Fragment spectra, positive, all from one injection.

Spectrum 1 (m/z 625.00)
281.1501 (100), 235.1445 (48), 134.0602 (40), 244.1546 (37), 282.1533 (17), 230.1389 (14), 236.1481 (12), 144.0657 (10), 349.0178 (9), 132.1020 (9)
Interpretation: Likely inorganic or metal-containing ion. This scan alone may not settle the call. Confidence 0.78. RT 36 s.

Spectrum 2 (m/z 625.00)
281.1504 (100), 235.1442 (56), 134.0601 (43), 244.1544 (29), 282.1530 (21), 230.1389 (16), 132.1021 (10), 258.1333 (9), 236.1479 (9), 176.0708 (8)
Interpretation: Likely inorganic or metal-containing ion. This scan alone may not settle the call. Confidence 0.78. RT 34 s.

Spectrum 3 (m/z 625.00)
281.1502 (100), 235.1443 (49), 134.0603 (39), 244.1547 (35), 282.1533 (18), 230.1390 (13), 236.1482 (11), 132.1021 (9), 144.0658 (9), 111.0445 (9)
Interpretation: Likely inorganic or metal-containing ion. This scan alone may not settle the call. Confidence 0.78. RT 35 s.

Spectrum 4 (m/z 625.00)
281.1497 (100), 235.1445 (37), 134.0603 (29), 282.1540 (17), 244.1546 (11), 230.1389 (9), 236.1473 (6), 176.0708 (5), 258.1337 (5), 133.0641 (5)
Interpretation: Likely inorganic or metal-containing ion. This scan alone may not settle the call. Confidence 0.78. RT 32 s.

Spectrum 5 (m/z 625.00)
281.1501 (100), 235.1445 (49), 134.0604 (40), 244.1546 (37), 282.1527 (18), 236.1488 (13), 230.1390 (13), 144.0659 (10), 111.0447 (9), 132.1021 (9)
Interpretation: Likely inorganic or metal-containing ion. This scan alone may not settle the call. Confidence 0.78. RT 36 s.

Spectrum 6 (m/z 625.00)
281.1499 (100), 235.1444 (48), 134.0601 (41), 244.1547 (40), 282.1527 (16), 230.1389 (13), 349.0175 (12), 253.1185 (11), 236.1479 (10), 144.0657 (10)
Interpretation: Likely inorganic or metal-containing ion. This scan alone may not settle the call. Confidence 0.78. RT 37 s.

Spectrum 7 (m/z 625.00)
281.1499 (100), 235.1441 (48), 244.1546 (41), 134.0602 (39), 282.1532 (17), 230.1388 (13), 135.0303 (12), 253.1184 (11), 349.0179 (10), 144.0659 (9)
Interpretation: Likely inorganic or metal-containing ion. This scan alone may not settle the call. Confidence 0.78. RT 37 s.

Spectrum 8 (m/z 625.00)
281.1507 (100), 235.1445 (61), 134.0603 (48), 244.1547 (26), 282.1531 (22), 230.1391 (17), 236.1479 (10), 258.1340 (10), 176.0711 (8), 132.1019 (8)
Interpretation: Likely inorganic or metal-containing ion. This scan alone may not settle the call. Confidence 0.78. RT 33 s.

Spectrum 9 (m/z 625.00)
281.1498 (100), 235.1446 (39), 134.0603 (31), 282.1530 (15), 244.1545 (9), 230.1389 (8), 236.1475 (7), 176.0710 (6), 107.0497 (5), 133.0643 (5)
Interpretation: Likely inorganic or metal-containing ion. This scan alone may not settle the call. Confidence 0.78. RT 31 s.

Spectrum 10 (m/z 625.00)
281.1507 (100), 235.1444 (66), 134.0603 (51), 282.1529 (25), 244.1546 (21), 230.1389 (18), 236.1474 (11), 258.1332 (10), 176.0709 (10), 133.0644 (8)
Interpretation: Likely inorganic or metal-containing ion. This scan alone may not settle the call. Confidence 0.78. RT 32 s.

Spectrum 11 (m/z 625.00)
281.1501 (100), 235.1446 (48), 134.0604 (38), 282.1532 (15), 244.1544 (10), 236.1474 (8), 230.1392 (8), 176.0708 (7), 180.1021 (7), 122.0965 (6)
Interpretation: Likely inorganic or metal-containing ion. This scan alone may not settle the call. Confidence 0.78. RT 30 s.

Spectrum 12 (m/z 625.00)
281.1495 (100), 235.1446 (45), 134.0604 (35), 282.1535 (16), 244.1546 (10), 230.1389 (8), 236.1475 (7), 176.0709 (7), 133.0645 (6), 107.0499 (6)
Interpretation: Likely inorganic or metal-containing ion. This scan alone may not settle the call. Confidence 0.78. RT 31 s.

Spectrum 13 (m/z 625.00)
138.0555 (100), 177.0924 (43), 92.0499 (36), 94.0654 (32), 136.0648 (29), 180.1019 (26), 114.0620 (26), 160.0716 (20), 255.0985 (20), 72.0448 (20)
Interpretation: Likely inorganic or metal-containing ion. This scan alone may not settle the call. Confidence 0.78. RT 29 s.

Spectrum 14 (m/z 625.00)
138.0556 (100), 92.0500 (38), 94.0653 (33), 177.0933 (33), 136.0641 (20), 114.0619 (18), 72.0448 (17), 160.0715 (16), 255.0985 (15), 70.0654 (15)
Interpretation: Likely inorganic or metal-containing ion. This scan alone may not settle the call. Confidence 0.78. RT 28 s.

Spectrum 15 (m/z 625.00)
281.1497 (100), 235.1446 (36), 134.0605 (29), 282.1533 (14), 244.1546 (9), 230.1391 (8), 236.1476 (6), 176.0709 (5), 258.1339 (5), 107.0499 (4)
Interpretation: Likely inorganic or metal-containing ion. This scan alone may not settle the call. Confidence 0.78. RT 31 s.

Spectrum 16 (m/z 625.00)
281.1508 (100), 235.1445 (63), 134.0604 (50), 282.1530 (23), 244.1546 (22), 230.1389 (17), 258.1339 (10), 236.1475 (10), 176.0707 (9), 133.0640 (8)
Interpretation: Likely inorganic or metal-containing ion. This scan alone may not settle the call. Confidence 0.78. RT 32 s.

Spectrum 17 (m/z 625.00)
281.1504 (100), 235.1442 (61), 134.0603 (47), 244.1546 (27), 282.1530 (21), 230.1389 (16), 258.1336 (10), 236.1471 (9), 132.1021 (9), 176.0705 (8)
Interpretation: Likely inorganic or metal-containing ion. This scan alone may not settle the call. Confidence 0.78. RT 33 s.

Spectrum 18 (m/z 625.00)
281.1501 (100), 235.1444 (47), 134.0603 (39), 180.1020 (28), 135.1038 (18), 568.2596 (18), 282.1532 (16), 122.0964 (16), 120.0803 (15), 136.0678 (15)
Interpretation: Likely inorganic or metal-containing ion. This scan alone may not settle the call. Confidence 0.78. RT 30 s.

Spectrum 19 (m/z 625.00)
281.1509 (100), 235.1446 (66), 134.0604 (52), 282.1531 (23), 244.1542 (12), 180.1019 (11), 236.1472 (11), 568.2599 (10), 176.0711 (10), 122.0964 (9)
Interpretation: Likely inorganic or metal-containing ion. This scan alone may not settle the call. Confidence 0.78. RT 30 s.

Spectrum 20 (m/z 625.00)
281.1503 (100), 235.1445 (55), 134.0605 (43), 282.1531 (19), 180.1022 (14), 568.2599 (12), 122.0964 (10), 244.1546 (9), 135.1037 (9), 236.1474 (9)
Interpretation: Likely inorganic or metal-containing ion. This scan alone may not settle the call. Confidence 0.78. RT 30 s.

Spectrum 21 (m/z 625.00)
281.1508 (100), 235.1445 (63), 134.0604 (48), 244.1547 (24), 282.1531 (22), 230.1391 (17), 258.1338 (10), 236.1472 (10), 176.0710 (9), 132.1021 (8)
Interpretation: Likely inorganic or metal-containing ion. This scan alone may not settle the call. Confidence 0.78. RT 33 s.

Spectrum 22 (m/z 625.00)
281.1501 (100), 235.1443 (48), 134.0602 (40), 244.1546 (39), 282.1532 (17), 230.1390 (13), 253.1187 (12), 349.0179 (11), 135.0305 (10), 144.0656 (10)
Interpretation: Likely inorganic or metal-containing ion. This scan alone may not settle the call. Confidence 0.78. RT 37 s.

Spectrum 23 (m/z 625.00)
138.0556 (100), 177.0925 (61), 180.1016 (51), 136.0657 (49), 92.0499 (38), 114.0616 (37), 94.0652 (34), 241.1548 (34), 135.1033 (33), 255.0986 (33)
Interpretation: Likely inorganic or metal-containing ion. This scan alone may not settle the call. Confidence 0.78. RT 29 s.

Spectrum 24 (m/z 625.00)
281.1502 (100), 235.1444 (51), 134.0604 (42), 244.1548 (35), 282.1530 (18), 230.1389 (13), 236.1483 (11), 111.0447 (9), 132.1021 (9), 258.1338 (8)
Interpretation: Likely inorganic or metal-containing ion. This scan alone may not settle the call. Confidence 0.78. RT 35 s.

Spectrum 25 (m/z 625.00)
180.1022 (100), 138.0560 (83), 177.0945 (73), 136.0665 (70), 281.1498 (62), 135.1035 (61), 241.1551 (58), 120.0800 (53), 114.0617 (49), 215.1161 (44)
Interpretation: Likely inorganic or metal-containing ion. This scan alone may not settle the call. Confidence 0.78. RT 29 s.

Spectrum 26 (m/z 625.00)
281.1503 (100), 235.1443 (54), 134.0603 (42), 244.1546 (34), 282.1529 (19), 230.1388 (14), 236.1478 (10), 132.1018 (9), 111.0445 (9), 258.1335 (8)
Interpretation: Likely inorganic or metal-containing ion. This scan alone may not settle the call. Confidence 0.78. RT 35 s.

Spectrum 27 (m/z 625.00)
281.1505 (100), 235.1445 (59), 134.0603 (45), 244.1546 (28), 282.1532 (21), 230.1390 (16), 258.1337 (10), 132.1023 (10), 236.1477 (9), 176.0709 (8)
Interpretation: Likely inorganic or metal-containing ion. This scan alone may not settle the call. Confidence 0.78. RT 34 s.

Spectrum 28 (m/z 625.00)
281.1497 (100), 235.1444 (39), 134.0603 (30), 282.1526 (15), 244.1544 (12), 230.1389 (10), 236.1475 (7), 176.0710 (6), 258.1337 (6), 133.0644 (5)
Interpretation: Likely inorganic or metal-containing ion. This scan alone may not settle the call. Confidence 0.78. RT 32 s.

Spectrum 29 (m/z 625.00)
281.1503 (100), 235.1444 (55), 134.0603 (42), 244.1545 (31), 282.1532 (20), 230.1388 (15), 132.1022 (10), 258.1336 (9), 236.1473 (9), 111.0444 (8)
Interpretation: Likely inorganic or metal-containing ion. This scan alone may not settle the call. Confidence 0.78. RT 34 s.

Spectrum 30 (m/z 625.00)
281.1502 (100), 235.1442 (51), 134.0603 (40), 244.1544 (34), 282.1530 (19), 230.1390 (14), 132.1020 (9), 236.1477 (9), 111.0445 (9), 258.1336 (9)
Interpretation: Likely inorganic or metal-containing ion. This scan alone may not settle the call. Confidence 0.78. RT 35 s.

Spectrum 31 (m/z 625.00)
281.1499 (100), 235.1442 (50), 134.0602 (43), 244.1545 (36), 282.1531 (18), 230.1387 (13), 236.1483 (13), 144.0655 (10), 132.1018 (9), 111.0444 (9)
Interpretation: Likely inorganic or metal-containing ion. This scan alone may not settle the call. Confidence 0.78. RT 36 s.

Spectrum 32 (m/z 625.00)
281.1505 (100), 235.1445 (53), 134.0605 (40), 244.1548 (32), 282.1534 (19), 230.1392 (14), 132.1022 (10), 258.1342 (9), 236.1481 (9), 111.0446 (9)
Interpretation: Likely inorganic or metal-containing ion. This scan alone may not settle the call. Confidence 0.78. RT 34 s.

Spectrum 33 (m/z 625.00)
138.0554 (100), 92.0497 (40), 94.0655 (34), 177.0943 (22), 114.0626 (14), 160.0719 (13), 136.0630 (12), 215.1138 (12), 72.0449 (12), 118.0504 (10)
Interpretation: Likely inorganic or metal-containing ion. This scan alone may not settle the call. Confidence 0.78. RT 28 s.

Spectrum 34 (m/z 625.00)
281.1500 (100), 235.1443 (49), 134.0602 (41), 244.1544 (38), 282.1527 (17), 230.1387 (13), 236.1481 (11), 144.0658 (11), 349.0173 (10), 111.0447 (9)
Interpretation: Likely inorganic or metal-containing ion. This scan alone may not settle the call. Confidence 0.78. RT 37 s.

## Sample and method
Source given for the study: cover crops
Study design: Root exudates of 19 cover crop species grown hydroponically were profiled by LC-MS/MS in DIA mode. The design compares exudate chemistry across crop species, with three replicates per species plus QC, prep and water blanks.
Preparation in this study: Root exudates from hydroponic cultures; Acquity UPLC (T3 column) with Xevo G2-XS Q-TOF, positive mode, DIA acquisition.
Setting: hydroponic
Method: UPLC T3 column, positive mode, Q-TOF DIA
Material: root exudate
Project: CoverCrop RootExudates LCMS/MS DIA
